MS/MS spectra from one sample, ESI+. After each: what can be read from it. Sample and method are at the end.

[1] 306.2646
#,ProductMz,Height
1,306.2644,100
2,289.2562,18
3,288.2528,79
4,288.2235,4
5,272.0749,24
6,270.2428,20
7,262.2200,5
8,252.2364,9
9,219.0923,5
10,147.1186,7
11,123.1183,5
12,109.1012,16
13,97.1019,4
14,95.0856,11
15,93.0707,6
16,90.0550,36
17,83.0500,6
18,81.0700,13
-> Likely formula C16H35NO4 ([M+H]+, ion C16H36NO4+). Retention 4.6 min.
Peak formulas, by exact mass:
306.2644 C16H36NO4+ (precursor)
288.2528 C16H34NO3+ (loss of H2O)
270.2428 C16H32NO2+ (loss of 2 H2O)
109.1012 C8H13+ (loss of C8H23NO4)
97.1019 C7H13+
95.0856 C7H11+
93.0707 C7H9+
90.0550 C3H8NO2+
83.0500 C5H7O+
81.0700 C6H9+

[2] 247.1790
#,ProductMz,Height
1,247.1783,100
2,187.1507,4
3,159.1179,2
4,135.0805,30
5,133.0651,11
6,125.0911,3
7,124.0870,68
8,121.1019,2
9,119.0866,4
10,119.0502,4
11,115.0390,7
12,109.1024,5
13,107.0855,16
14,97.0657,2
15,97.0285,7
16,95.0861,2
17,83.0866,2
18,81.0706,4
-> The ion is C13H24N2NaO+. This ion alone may not settle the call. Retention 4.6 min.

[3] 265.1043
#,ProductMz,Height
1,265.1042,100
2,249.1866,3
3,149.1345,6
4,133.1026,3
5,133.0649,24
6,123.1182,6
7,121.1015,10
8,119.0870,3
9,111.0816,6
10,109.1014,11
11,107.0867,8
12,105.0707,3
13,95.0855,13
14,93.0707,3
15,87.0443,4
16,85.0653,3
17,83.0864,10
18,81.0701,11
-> Fragments with one fitting formula: 109.1014 C8H13+, 95.0855 C7H11+, 93.0707 C7H9+, 87.0443 C4H7O2+, 85.0653 C5H9O+, 81.0701 C6H9+. No confident formula. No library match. Retention 4.6 min.

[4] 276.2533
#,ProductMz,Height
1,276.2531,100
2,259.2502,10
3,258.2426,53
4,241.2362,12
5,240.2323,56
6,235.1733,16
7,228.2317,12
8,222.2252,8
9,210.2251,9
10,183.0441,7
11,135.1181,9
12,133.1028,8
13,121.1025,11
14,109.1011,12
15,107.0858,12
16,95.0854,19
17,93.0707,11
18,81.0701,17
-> Likely formula C15H33NO3 ([M+H]+, ion C15H34NO3+). Retention 4.7 min.
Peak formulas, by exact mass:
276.2531 C15H34NO3+ (precursor)
258.2426 C15H32NO2+ (loss of H2O)
240.2323 C15H30NO+ (loss of 2 H2O)
228.2317 C14H30NO+ (loss of CH4O2)
109.1011 C8H13+ (loss of C7H21NO3)
107.0858 C8H11+ (loss of C7H23NO3)
95.0854 C7H11+ (loss of C8H23NO3)
93.0707 C7H9+ (loss of C8H25NO3)
81.0701 C6H9+ (loss of C9H25NO3)

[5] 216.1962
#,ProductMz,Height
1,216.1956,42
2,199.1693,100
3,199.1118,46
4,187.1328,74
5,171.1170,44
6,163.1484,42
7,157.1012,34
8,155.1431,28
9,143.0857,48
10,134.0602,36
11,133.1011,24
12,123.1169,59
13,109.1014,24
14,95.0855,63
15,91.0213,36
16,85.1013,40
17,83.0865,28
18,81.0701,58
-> The ion is C12H26NO2+. Retention 4.7 min.

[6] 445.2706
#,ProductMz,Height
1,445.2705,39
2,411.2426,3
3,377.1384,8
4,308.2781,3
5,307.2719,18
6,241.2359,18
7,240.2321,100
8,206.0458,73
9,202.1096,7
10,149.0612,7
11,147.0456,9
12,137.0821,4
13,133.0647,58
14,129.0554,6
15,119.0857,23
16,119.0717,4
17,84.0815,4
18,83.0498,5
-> [M+Na]+ of C20H42N2O5S; probably CCCCCCCCCCCC(=O)NCCC[N+](C)(C)CC(O)CS(=O)(=O)[O-] or a near isomer. Retention 4.7 min.
Peak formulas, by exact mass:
445.2705 C20H42N2NaO5S+ (precursor)
307.2719 C17H36N2NaO+ (loss of C3H6O4S)
240.2321 C15H30NO+
133.0647 C9H9O+
129.0554 C6H9O3+
119.0857 C9H11+
83.0498 C5H7O+
Chance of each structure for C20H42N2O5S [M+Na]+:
CCCCCCCCCCCC(=O)NCCC[N+](C)(C)CC(O)CS(=O)(=O)[O-], p=72%
not listed, p=28%

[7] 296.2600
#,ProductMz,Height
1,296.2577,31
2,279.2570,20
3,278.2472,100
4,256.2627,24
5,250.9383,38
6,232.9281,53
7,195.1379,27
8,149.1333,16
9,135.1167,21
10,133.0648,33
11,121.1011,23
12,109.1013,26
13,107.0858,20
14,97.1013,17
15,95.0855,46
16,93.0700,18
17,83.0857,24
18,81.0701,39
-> Best ion formula, uncertain: C18H34NO2+. This ion alone may not settle the call. Retention 4.7 min.
Peak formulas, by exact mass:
296.2577 C18H34NO2+ (precursor)
278.2472 C18H32NO+ (loss of H2O)
195.1379 C12H19O2+ (loss of C6H15N)
149.1333 C11H17+ (loss of C7H17NO2)
133.0648 C9H9O+ (loss of C9H25NO)
109.1013 C8H13+ (loss of C10H21NO2)
107.0858 C8H11+ (loss of C10H23NO2)
97.1013 C7H13+ (loss of C11H21NO2)
95.0855 C7H11+
93.0700 C7H9+
83.0857 C6H11+
81.0701 C6H9+

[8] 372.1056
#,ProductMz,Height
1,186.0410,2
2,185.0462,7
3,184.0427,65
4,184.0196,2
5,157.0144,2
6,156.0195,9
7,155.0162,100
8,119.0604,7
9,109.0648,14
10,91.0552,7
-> Best ion formula, uncertain: C15H22N3O4S2+. Retention 4.7 min.
Peak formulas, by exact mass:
184.0427 C8H10NO2S+ (loss of C7H12N2O2S)
155.0162 C7H7O2S+
119.0604 C7H7N2+
109.0648 C7H9O+
91.0552 C7H7+

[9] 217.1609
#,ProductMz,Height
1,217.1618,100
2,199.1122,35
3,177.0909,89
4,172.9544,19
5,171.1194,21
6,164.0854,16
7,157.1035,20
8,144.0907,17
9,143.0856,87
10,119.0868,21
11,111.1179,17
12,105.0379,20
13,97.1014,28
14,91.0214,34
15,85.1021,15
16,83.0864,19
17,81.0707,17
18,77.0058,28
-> Best ion formula, uncertain: C12H25OS+. This spectrum alone may not be enough to confirm it. Retention 4.8 min.

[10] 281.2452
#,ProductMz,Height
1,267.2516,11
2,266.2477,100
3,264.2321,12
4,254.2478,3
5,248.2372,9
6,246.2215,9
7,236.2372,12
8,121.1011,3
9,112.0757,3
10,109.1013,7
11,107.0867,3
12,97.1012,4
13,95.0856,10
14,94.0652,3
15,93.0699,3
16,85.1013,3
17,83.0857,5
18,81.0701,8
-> Fragments with one fitting formula: 81.0701 C6H9+. No confident formula. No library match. Retention 4.8 min.

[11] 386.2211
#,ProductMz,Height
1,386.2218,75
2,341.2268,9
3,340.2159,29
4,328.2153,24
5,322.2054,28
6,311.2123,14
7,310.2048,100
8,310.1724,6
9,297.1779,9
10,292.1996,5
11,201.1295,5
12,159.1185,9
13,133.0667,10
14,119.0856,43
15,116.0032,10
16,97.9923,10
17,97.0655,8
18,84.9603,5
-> Neutral losses: CH2O2 to 340.2159, CH2O2 + H2O to 322.2054. Fragments with one fitting formula: 119.0856 C9H11+, 97.0655 C6H9O+. No confident formula. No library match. Retention 4.8 min.

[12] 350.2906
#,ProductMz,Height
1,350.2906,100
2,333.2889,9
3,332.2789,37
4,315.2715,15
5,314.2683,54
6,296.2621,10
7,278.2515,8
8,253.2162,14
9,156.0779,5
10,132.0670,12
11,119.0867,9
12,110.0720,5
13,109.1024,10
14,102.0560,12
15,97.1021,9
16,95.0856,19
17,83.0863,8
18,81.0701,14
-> Likely formula C18H39NO5 ([M+H]+, ion C18H40NO5+). Retention 4.8 min.
Peak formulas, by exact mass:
350.2906 C18H40NO5+ (precursor)
332.2789 C18H38NO4+ (loss of H2O)
314.2683 C18H36NO3+ (loss of 2 H2O)
253.2162 C16H29O2+ (loss of C2H11NO3)
102.0560 C4H8NO2+
97.1021 C7H13+
95.0856 C7H11+
83.0863 C6H11+
81.0701 C6H9+

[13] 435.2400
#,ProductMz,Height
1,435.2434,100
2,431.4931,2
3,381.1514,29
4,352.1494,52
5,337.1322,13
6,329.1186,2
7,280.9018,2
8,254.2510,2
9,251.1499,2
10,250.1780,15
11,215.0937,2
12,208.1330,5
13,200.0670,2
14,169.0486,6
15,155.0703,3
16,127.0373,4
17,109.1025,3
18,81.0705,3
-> Fragments with one fitting formula: 155.0703 C8H11O3+, 81.0705 C6H9+. No confident formula. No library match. Retention 4.8 min.

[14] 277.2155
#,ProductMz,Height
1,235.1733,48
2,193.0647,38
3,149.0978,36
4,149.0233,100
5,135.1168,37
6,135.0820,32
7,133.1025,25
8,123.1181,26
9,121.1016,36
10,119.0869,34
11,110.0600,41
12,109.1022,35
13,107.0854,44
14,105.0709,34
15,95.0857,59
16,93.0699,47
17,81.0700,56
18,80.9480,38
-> Fragments with one fitting formula: 107.0854 C8H11+, 95.0857 C7H11+, 93.0699 C7H9+, 81.0700 C6H9+. No confident formula. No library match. Retention 4.8 min.

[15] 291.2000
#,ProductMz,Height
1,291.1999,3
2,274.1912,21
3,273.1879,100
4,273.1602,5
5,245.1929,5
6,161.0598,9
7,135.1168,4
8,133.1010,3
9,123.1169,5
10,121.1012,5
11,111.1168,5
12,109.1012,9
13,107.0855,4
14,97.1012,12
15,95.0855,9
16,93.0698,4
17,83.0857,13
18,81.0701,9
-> Best ion formula, uncertain: C15H31O3S+. This scan alone may not settle the call. Retention 4.8 min.
Peak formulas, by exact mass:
291.1999 C15H31O3S+ (precursor)
273.1879 C15H29O2S+ (loss of H2O)
245.1929 C14H29OS+ (loss of CH2O2)
111.1168 C8H15+ (loss of C7H16O3S)
109.1012 C8H13+ (loss of C7H18O3S)
97.1012 C7H13+ (loss of C8H18O3S)
95.0855 C7H11+ (loss of C8H20O3S)
83.0857 C6H11+
81.0701 C6H9+

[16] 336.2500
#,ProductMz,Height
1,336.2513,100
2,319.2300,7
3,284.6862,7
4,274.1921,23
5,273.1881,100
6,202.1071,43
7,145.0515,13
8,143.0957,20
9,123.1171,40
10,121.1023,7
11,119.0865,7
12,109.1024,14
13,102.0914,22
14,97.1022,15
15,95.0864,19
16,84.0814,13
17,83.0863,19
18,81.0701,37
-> The ion is C18H35NNaO3+. This ion alone may not settle the call. Retention 4.9 min.

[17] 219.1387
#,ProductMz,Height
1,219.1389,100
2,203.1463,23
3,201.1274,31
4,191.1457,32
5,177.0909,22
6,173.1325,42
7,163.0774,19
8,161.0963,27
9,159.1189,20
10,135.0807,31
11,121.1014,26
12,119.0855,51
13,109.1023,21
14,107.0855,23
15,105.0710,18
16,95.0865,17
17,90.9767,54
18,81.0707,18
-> Best ion formula, uncertain: C14H19O2+. Retention 4.9 min.

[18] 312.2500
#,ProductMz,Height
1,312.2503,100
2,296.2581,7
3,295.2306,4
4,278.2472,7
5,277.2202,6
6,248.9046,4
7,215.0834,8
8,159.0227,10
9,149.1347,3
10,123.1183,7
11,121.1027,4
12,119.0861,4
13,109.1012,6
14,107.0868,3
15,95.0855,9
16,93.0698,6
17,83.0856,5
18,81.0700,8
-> Best ion formula, uncertain: C16H35NNaO3+. This ion alone may not settle the call. Retention 4.9 min.

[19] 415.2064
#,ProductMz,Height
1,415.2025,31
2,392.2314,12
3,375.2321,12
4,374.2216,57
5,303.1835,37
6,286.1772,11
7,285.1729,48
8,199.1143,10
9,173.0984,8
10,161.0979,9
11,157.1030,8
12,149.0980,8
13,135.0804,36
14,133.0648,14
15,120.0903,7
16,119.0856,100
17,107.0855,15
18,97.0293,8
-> Fragments with one fitting formula: 135.0804 C9H11O+, 119.0856 C9H11+, 107.0855 C8H11+. No confident formula. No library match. Retention 4.9 min.

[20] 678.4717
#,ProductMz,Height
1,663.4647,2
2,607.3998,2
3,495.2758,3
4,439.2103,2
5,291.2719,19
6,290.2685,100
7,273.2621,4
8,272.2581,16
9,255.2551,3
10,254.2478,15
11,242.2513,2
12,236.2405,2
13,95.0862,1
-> Candidate ion formulas, none certain: C42H64NO6+ (74% of fragment height). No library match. Retention 4.9 min.

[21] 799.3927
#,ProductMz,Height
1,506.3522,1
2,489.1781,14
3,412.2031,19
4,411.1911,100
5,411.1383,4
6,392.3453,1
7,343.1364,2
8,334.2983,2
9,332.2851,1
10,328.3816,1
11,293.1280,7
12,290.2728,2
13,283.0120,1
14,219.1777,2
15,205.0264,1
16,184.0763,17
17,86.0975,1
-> Likely formula C19H33O6P ([2M+Na]+, ion C38H66NaO12P2+). This ion alone may not settle the call. Retention 5.0 min.

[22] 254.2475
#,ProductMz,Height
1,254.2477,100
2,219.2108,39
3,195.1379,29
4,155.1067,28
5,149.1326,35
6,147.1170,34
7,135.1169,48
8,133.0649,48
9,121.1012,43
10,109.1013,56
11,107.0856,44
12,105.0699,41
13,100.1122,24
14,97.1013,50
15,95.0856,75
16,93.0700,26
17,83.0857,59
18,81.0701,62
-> Best ion formula, uncertain: C16H32NO+. Retention 5.0 min.
Peak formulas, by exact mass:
254.2477 C16H32NO+ (precursor)
219.2108 C16H27+ (loss of H2O + NH3)
109.1013 C8H13+ (loss of C8H19NO)
107.0856 C8H11+ (loss of C8H21NO)
105.0699 C8H9+ (loss of C8H23NO)
100.1122 C6H14N+ (loss of C10H18O)
97.1013 C7H13+ (loss of C9H19NO)
95.0856 C7H11+ (loss of C9H21NO)
93.0700 C7H9+ (loss of C9H23NO)
83.0857 C6H11+ (loss of C10H21NO)
81.0701 C6H9+ (loss of C10H23NO)

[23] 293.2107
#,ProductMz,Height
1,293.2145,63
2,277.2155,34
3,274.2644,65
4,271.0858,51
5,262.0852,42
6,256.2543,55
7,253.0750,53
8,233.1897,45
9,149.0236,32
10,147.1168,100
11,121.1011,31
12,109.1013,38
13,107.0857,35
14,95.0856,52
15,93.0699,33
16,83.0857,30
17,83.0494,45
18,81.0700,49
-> The ion is C18H29O3+. Retention 5.0 min.

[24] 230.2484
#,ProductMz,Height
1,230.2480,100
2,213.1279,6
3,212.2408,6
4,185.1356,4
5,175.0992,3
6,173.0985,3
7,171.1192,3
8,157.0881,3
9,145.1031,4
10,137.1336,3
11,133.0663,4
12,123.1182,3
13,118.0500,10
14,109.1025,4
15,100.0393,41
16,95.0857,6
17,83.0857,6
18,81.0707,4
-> Best ion formula, uncertain: C14H32NO+. Possibly formed in the source. Retention 5.0 min.

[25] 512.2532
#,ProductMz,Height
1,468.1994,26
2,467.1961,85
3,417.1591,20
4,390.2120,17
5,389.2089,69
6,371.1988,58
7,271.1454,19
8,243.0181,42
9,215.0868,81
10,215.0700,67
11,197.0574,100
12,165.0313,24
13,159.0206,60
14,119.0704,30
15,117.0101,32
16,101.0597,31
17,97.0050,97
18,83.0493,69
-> Neutral losses: C2H7N to 467.1961. Fragments with one fitting formula: 119.0704 C5H11O3+, 101.0597 C5H9O2+, 83.0493 C5H7O+. Candidate ion formulas, none certain: C22H44NO8P2+ (96% of fragment height). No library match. Retention 5.0 min.

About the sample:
The study covers: Homo sapiens, Propionibacterium acnes
MS platform: Q Exactive
Preparation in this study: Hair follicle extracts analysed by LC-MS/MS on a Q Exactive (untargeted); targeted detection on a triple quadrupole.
Study: hair follicles propimycin detection
